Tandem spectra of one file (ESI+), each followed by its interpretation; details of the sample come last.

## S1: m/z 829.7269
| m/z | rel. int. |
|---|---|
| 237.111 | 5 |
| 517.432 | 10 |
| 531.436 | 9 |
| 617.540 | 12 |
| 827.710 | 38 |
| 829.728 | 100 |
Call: Ion formula probably C53H97O6+. Retention time: 8.7 min.

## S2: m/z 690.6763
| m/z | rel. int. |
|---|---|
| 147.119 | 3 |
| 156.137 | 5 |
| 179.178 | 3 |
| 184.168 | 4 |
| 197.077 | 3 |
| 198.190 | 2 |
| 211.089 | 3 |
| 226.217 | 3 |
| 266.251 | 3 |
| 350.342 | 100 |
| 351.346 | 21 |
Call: Probably Cer 45:2;O2, C45H87NO3, as [M+H]+. Retention time: 9.4 min.
Peak formulas, by exact mass: 350.342: C23H44NO+

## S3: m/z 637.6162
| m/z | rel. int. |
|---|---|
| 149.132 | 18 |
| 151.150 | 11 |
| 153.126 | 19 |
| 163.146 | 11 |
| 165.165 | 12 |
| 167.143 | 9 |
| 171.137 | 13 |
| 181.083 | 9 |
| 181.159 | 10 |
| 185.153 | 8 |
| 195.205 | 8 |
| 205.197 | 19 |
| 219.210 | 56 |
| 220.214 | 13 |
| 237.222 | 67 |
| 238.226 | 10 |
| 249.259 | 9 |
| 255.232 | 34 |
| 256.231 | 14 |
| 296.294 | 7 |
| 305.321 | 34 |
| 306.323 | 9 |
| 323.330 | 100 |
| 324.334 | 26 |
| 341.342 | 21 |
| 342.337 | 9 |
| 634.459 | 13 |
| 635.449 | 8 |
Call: By mass alone: 167.143 C11H19O+, 149.132 C11H17+. Retention time: 10.9 min.

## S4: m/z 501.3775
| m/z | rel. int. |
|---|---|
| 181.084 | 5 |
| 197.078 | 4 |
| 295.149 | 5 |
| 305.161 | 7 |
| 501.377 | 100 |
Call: Ion formula probably C26H54NaO7+. Retention time: 9.3 min.

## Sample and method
Acquired on: maXis
Material: synthetic acyl ester mixture with fatty acid C23:0
Run type: standard
Method: LC-MS/MS, maXis Q-ToF, positive mode
Dataset: Synthetic mixtures of acyl esters
